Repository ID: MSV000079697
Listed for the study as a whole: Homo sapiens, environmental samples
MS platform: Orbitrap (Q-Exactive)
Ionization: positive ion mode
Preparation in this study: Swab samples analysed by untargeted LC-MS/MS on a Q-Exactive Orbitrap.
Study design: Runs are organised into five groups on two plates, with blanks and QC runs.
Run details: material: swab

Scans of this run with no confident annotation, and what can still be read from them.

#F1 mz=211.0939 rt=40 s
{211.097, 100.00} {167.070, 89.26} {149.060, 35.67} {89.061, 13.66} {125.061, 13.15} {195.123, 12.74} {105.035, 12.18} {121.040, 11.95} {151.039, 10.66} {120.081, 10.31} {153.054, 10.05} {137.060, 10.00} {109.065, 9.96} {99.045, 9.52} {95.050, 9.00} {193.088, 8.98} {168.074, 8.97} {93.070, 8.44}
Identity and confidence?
Small ions: 137.060 C8H9O2+, 120.081 C8H10N+, 99.045 C5H7O2+.

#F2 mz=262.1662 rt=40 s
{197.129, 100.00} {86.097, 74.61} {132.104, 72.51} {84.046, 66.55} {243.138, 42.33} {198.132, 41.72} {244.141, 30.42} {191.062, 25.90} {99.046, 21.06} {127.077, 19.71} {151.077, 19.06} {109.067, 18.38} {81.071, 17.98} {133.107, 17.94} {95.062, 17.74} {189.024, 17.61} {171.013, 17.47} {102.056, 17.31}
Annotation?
Tentative composition C12H24NO5+. A better scan would help confirm this. Much of the strong signal is not assigned to this ion.

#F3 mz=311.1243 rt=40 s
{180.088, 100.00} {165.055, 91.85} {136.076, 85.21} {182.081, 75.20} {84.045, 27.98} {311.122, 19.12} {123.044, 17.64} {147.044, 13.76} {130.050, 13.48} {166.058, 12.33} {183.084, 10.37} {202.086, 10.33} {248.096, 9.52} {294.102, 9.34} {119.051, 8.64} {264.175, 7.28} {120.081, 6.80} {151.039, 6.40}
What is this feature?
Best structure, with high confidence: Glutamyltyrosine, NC(CCC(=O)NC(Cc1ccc(O)cc1)C(=O)O)C(=O)O (C14H18N2O6, [M+H]+). Class: Carboxylic acids and derivatives. (p = 0.91).
Chance of each structure for C14H18N2O6 [M+H]+: Glutamyltyrosine, NC(CCC(=O)NC(Cc1ccc(O)cc1)C(=O)O)C(=O)O: 0.91 | something else: 0.09
Peak formulas, by exact mass: 84.045 C4H6NO+ | 120.081 C8H10N+ phenylalanine immonium | 123.044 C7H7O2+ | 130.050 C5H8NO3+ | 136.076 C8H10NO+ tyrosine immonium | 147.044 C9H7O2+ | 151.039 C8H7O3+ | 165.055 C9H9O3+ | 182.081 C9H12NO3+ | 202.086 C12H12NO2+ | 311.122 precursor

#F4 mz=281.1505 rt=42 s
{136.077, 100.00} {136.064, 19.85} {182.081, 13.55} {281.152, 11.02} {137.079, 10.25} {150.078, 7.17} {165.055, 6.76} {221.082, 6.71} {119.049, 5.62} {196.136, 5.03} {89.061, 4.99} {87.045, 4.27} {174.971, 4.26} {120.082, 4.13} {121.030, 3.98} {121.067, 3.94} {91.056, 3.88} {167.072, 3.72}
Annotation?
Likely formula C14H20N2O4 ([M+H]+, ion C14H21N2O4+). Much of the strong signal is not assigned to this ion.

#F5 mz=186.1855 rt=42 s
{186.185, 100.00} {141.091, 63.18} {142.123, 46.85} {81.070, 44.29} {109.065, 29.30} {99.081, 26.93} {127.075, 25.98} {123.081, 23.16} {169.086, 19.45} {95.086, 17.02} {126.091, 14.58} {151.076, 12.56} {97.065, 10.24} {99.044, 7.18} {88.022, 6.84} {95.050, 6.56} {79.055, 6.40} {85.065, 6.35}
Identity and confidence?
Likely inorganic or metal-containing ion. A better scan would help confirm this. (p = 0.78)

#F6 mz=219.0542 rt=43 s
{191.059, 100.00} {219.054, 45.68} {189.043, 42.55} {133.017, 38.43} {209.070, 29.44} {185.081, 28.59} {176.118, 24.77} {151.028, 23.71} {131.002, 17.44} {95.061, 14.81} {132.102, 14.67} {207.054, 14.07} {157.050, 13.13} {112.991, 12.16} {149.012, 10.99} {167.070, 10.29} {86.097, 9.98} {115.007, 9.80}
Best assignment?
Probably not a sample metabolite as such: iron adduct ion, FeC5H15N4O2+. A better scan would help confirm this. (p = 0.87)

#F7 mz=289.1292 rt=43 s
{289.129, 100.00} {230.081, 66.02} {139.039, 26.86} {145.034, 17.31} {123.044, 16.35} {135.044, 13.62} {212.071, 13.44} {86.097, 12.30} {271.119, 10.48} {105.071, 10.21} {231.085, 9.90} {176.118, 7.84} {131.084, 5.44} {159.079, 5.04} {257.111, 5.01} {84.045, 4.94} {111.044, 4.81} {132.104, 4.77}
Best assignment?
Tentative composition C14H17N4O3+. (p = 0.77).
Peak formulas, by exact mass: 84.045 C4H6NO+ | 86.097 C5H12N+ | 111.044 C6H7O2+ | 123.044 C7H7O2+ | 135.044 C8H7O2+ | 139.039 C7H7O3+ | 176.118 C10H14N3+ | 212.071 C13H10NO2+ (CH7N3O lost) | 230.081 C13H12NO3+ (CH5N3 lost) | 271.119 C14H15N4O2+ (H2O lost) | 289.129 precursor

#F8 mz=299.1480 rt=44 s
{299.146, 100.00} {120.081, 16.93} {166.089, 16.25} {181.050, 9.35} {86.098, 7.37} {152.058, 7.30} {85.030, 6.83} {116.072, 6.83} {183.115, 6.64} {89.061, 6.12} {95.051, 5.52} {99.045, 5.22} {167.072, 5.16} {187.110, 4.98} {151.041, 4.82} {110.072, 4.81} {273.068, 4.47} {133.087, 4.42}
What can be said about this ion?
Small ions: 120.081 C8H10N+. Possible markers: 120.081 (phenylalanine immonium).
